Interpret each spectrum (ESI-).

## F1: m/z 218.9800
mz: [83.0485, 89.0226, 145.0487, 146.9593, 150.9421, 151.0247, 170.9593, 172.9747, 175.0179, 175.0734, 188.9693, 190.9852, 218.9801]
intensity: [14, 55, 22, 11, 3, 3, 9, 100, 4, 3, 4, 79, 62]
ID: Reads as inorganic or metal-containing ion. RT 2.3 min. Collision energy 25.

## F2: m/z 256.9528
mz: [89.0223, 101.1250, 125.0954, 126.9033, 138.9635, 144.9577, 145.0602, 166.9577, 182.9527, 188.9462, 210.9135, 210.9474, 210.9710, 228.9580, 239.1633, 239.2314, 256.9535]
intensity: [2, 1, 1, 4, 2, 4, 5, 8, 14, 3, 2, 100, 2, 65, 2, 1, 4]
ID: Reads as inorganic or metal-containing ion. RT 2.3 min. Collision energy 25.

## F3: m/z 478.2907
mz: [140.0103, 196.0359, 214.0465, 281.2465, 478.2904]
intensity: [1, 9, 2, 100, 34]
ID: A weak lead: LPE 18:1, C23H46NO7P, [M-H]-. RT 2.4 min. Collision energy 25.
Annotated peaks: 196.0359 C5H11NO5P- | 281.2465 C18H33O2- | 478.2904 precursor

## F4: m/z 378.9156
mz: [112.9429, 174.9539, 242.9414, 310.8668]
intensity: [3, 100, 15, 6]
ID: Reads as inorganic or metal-containing ion. RT 2.3 min. Collision energy 25.

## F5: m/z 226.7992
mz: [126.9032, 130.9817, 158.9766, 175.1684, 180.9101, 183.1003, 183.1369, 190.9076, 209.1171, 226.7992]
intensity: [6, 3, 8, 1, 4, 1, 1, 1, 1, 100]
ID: Reads as inorganic or metal-containing ion. RT 2.3 min. Collision energy 25.

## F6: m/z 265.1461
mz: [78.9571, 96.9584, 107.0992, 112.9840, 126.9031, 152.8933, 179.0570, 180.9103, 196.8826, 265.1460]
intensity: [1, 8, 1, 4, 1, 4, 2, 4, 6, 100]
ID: Reads as inorganic or metal-containing ion. RT 2.4 min. Collision energy 25.

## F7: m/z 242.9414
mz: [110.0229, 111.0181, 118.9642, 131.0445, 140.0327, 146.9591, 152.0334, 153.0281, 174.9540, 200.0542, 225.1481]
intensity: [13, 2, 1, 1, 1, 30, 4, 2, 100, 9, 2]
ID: Reads as inorganic or metal-containing ion. The spectrum may be mixed. RT 2.3 min. Collision energy 25.

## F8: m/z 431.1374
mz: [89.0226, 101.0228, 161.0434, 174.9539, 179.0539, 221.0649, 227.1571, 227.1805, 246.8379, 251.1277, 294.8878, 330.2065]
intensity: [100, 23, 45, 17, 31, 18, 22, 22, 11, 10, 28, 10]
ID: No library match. Tentative formulas, best first: C20H23N4O5S- (score 0.10, explains 58%). RT 2.3 min. Collision energy 25.

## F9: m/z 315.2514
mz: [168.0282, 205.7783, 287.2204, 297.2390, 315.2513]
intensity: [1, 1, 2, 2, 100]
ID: Ion formula probably C18H35O4-. RT 2.3 min. Collision energy 25.

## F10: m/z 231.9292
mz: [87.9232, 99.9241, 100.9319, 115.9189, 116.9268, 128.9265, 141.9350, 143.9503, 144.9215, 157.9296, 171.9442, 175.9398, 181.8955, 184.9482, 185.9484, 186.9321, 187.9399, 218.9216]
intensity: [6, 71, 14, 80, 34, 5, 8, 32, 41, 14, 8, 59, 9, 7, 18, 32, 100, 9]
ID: Reads as inorganic or metal-containing ion. RT 2.3 min. Collision energy 25.

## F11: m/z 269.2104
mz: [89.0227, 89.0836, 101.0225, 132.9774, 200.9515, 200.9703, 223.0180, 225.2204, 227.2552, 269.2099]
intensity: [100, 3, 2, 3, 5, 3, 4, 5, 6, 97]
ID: Ion formula probably C16H29O3-. This scan alone may not settle the call. Much of the strong signal is not assigned to this ion. The spectrum may be mixed. RT 2.4 min. Collision energy 25.

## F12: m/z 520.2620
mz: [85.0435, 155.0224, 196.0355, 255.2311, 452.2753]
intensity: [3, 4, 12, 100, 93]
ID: A weak lead: LPE 16:0, C21H44NO7P, [M-H+HCOONa]-. Another ion of the same compound would help confirm this. RT 2.3 min. Collision energy 25.
Annotated peaks: 196.0355 C9H8O5-• | 255.2311 C16H31O2- | 452.2753 C21H43NO7P- (loss of CHNaO2)

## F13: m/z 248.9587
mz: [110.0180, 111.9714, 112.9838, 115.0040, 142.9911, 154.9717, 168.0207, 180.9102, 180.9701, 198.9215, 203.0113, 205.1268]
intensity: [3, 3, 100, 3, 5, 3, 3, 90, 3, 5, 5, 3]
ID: Reads as inorganic or metal-containing ion. The spectrum may be mixed. RT 2.4 min. Collision energy 25.

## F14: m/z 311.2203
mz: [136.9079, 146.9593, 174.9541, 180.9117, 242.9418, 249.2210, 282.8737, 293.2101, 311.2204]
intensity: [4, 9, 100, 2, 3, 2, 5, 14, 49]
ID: Ion formula probably C18H31O4-. Much of the strong signal is not assigned to this ion. The spectrum may be mixed. RT 2.3 min. Collision energy 25.

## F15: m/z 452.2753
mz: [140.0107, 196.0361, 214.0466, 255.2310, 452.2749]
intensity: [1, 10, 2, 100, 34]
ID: Probably LPE 16:0, C21H44NO7P, as [M-H]-. RT 2.4 min. Collision energy 25.
Annotated peaks: 196.0361 C5H11NO5P- | 255.2310 C16H31O2- | 452.2749 precursor

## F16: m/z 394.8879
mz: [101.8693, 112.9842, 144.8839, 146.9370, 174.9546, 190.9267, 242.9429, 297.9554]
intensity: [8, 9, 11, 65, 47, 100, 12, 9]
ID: Reads as inorganic or metal-containing ion. RT 2.3 min. Collision energy 25.

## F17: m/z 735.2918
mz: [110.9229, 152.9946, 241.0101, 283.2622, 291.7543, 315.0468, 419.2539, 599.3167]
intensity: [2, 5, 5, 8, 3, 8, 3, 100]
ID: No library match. Tentative formulas, best first: C28H52N2O18P- (score 0.31, explains 88%); C40H48O11P- (score 0.16, explains 88%). RT 2.4 min. Collision energy 25.

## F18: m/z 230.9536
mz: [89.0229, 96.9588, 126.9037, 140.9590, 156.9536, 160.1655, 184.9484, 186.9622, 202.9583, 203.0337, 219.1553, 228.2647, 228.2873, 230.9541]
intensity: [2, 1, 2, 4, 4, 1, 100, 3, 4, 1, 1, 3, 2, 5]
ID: Reads as inorganic or metal-containing ion. RT 2.3 min. Collision energy 25.

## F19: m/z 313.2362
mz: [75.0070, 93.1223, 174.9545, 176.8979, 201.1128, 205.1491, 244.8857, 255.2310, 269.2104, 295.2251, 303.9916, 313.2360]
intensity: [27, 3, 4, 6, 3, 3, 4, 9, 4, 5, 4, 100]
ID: Ion formula probably C18H33O4-. RT 2.4 min. Collision energy 25.

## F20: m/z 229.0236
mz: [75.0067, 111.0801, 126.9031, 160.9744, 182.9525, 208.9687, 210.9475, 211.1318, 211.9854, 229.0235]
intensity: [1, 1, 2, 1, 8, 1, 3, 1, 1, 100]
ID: Reads as inorganic or metal-containing ion. RT 2.3 min. Collision energy 25.

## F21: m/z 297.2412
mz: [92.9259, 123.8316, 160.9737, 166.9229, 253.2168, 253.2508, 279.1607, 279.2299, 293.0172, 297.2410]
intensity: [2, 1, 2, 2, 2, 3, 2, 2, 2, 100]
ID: The ion is C18H33O3-. RT 2.4 min. Collision energy 25.

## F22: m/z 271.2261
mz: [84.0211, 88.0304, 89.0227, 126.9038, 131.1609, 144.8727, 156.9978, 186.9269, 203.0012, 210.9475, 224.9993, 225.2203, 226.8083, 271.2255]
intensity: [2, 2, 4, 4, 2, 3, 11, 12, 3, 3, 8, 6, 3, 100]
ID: Ion formula probably C16H31O3-. This scan alone may not settle the call. RT 2.4 min. Collision energy 25.

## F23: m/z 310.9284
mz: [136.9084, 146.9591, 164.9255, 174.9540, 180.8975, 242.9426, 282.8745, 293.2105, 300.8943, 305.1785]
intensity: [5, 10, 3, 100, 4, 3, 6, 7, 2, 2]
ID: Reads as inorganic or metal-containing ion. RT 2.3 min. Collision energy 25.

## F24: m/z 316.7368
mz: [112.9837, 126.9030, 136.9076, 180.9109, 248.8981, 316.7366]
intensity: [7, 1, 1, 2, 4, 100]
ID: Reads as inorganic or metal-containing ion. RT 2.4 min. Collision energy 25.

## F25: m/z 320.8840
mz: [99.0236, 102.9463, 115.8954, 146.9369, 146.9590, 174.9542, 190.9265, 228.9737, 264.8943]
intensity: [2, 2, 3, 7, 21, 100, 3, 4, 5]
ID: Reads as inorganic or metal-containing ion. RT 2.4 min. Collision energy 25.

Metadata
Species: Mus musculus
MS platform: Thermo Q Exactive Plus Orbitrap
Sample: material: liver; method: negative mode, reversed phase C18; genotype: wild type; treatment: high-fat diet; time: 16 weeks
Project: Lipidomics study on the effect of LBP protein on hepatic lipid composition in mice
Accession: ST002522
